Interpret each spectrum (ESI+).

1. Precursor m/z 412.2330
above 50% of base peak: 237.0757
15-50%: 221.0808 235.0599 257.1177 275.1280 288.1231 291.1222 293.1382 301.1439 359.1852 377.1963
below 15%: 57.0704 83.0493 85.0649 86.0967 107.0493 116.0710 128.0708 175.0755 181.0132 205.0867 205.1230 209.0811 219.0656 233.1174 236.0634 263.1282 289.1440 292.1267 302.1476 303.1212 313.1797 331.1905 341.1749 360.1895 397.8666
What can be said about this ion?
Likely formula C21H30O7 ([M+NH4]+, ion C21H34NO7+). RT = 3.3 min.
Peaks:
- 377.1963 C21H29O6+ loss of H2O + NH3
- 359.1852 C21H27O5+ loss of 2 H2O + NH3
- 341.1749 C21H25O4+ loss of H9NO3
- 331.1905 C20H27O4+ loss of CH7NO3
- 313.1797 C20H25O3+ loss of CH9NO4
- 301.1439 C18H21O4+
- 293.1382 C16H21O5+
- 263.1282 C15H19O4+
- 237.0757 C12H13O5+
- 233.1174 C14H17O3+
- 221.0808 C12H13O4+
- 219.0656 C12H11O4+
- 209.0811 C11H13O4+
- 205.1230 C13H17O2+
- 205.0867 C12H13O3+
- 181.0132 C8H5O5+
- 175.0755 C11H11O2+
- 107.0493 C7H7O+
- 85.0649 C5H9O+
- 83.0493 C5H7O+
- 57.0704 C4H9+

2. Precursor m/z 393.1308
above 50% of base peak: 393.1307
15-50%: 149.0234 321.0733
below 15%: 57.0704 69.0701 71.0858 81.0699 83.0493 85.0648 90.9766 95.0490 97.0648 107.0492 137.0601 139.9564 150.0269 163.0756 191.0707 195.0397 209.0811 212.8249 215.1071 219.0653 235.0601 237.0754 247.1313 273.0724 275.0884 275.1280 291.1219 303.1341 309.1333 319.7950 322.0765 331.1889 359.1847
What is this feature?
Ion formula probably C21H22NaO6+. RT = 3.4 min.
Peaks:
- 393.1307 precursor
- 321.0733 C17H14NaO5+ loss of C4H8O
- 291.1219 C16H19O5+
- 275.1280 C16H19O4+
- 275.0884 C13H16NaO5+
- 273.0724 C13H14NaO5+
- 237.0754 C12H13O5+
- 235.0601 C12H11O5+
- 219.0653 C12H11O4+
- 215.1071 C14H15O2+
- 209.0811 C11H13O4+
- 191.0707 C11H11O3+
- 163.0756 C10H11O2+
- 149.0234 C8H5O3+
- 137.0601 C8H9O2+
- 107.0492 C7H7O+
- 97.0648 C6H9O+
- 95.0490 C6H7O+
- 85.0648 C5H9O+
- 83.0493 C5H7O+
- 81.0699 C6H9+
- 71.0858 C5H11+
- 69.0701 C5H9+
- 57.0704 C4H9+

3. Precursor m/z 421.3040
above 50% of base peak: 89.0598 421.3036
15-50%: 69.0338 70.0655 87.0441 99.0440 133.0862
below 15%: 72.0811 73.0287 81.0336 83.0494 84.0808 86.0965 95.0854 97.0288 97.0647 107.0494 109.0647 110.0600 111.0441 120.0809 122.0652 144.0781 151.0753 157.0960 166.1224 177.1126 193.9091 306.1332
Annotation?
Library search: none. Formula: undetermined. By mass alone: 133.0862 C6H13O3+, 120.0809 C8H10N+, 111.0441 C6H7O2+, 109.0647 C7H9O+, 107.0494 C7H7O+, 99.0440 C5H7O2+, 97.0647 C6H9O+, 97.0288 C5H5O2+, 95.0854 C7H11+, 89.0598 C4H9O2+, 87.0441 C4H7O2+, 86.0965 C5H12N+, 84.0808 C5H10N+, 83.0494 C5H7O+, 81.0336 C5H5O+, 73.0287 C3H5O2+, 72.0811 C4H10N+, 70.0655 C4H8N+, 69.0338 C4H5O+. Often a marker: 133.0862 (polyethylene glycol unit), 89.0598 (polyethylene glycol unit), 70.0655 (proline immonium); isomers are possible. RT = 2.9 min

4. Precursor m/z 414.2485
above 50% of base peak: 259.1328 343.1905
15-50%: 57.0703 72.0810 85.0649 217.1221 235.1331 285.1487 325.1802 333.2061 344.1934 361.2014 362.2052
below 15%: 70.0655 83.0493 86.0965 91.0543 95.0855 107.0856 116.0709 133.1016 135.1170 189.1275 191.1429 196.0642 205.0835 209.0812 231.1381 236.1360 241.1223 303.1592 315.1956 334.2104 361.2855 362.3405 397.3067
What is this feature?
Ion formula probably C21H36NO7+. RT = 2.9 min.
Peaks:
- 361.2014 C21H29O5+ loss of 2 H2O + NH3
- 343.1905 C21H27O4+ loss of H9NO3
- 333.2061 C20H29O4+ loss of CH7NO3
- 325.1802 C21H25O3+ loss of H11NO4
- 315.1956 C20H27O3+ loss of CH9NO4
- 303.1592 C18H23O4+
- 285.1487 C18H21O3+
- 235.1331 C14H19O3+
- 217.1221 C14H17O2+
- 209.0812 C11H13O4+
- 191.1429 C13H19O+
- 189.1275 C13H17O+
- 135.1170 C10H15+
- 133.1016 C10H13+
- 107.0856 C8H11+
- 95.0855 C7H11+
- 91.0543 C7H7+
- 85.0649 C5H9O+
- 83.0493 C5H7O+
- 57.0703 C4H9+

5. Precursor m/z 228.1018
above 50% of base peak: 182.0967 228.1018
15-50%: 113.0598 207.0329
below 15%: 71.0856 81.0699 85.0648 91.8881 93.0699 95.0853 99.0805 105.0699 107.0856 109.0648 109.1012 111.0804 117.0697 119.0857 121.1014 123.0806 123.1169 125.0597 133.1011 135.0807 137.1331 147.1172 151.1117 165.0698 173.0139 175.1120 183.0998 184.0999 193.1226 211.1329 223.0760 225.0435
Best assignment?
Likely formula C14H13NO2 ([M+H]+, ion C14H14NO2+). RT = 3.4 min.
Ranked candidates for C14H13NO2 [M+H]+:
- 0.10 2-(4-anilinophenyl)acetic acid, O=C(O)Cc1ccc(Nc2ccccc2)cc1
- 0.90 something else
Peaks:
- 228.1018 precursor
- 182.0967 C13H12N+ loss of CH2O2
- 165.0698 C13H9+ loss of CH5NO2
- 135.0807 C9H11O+ loss of C5H3NO
- 125.0597 C7H9O2+
- 123.0806 C8H11O+
- 119.0857 C9H11+
- 117.0697 C9H9+
- 113.0598 C6H9O2+
- 109.0648 C7H9O+
- 107.0856 C8H11+
- 105.0699 C8H9+
- 93.0699 C7H9+
- 85.0648 C5H9O+
- 81.0699 C6H9+

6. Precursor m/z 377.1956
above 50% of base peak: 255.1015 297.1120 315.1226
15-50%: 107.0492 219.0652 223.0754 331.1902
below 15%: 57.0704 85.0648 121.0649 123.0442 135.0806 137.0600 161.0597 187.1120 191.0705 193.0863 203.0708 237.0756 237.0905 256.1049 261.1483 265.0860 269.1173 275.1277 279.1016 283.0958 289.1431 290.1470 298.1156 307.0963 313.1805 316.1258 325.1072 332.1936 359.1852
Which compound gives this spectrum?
Ion formula probably C21H29O6+. RT = 3.2 min.
Peaks:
- 359.1852 C21H27O5+ loss of H2O
- 331.1902 C20H27O4+ loss of CH2O2
- 315.1226 C18H19O5+ loss of C3H10O
- 297.1120 C18H17O4+ loss of C3H12O2
- 289.1431 C17H21O4+ loss of C4H8O2
- 279.1016 C18H15O3+ loss of C3H14O3
- 275.1277 C16H19O4+
- 237.0756 C12H13O5+
- 219.0652 C12H11O4+
- 191.0705 C11H11O3+
- 135.0806 C9H11O+
- 123.0442 C7H7O2+
- 107.0492 C7H7O+
- 57.0704 C4H9+

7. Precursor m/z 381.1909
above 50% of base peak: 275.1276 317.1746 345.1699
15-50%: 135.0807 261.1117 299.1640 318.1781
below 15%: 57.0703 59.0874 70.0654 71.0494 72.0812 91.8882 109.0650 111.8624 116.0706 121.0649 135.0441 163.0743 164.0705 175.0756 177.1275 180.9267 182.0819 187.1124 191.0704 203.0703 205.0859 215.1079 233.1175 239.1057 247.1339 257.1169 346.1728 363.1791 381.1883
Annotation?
Likely formula C20H28O7 ([M+H]+, ion C20H29O7+). RT = 3.0 min.
Peaks:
- 381.1883 precursor
- 363.1791 C20H27O6+ loss of H2O
- 345.1699 C20H25O5+ loss of 2 H2O
- 317.1746 C19H25O4+ loss of CH2O2 + H2O
- 299.1640 C19H23O3+ loss of CH6O4
- 275.1276 C16H19O4+
- 261.1117 C15H17O4+
- 247.1339 C15H19O3+
- 233.1175 C14H17O3+
- 205.0859 C12H13O3+
- 203.0703 C12H11O3+
- 191.0704 C11H11O3+
- 187.1124 C13H15O+
- 177.1275 C12H17O+
- 175.0756 C11H11O2+
- 135.0807 C9H11O+
- 135.0441 C8H7O2+
- 121.0649 C8H9O+
- 109.0650 C7H9O+
- 71.0494 C4H7O+
- 57.0703 C4H9+

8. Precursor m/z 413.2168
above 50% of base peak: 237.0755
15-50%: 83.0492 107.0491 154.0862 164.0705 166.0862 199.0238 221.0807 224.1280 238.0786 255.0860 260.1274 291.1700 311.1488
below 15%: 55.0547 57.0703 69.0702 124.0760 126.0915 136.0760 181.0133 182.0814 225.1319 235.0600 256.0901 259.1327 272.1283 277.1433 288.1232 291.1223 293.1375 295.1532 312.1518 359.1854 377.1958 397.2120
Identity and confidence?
Ion formula probably C21H33O8+. RT = 3.4 min.
Peaks:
- 377.1958 C21H29O6+ loss of 2 H2O
- 359.1854 C21H27O5+ loss of 3 H2O
- 311.1488 C16H23O6+
- 295.1532 C16H23O5+
- 293.1375 C16H21O5+
- 277.1433 C16H21O4+
- 255.0860 C12H15O6+
- 237.0755 C12H13O5+
- 221.0807 C12H13O4+
- 199.0238 C8H7O6+
- 181.0133 C8H5O5+
- 107.0491 C7H7O+
- 83.0492 C5H7O+
- 69.0702 C5H9+
- 57.0703 C4H9+
- 55.0547 C4H7+

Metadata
Species: Homo sapiens
Instrument: Q Exactive
Material: stool
Clinical group: schizophrenia
Method: positive mode, Q Exactive
Title: Schizophrenia and aging study
Tags: Metabolomics, Stool, LC/MS
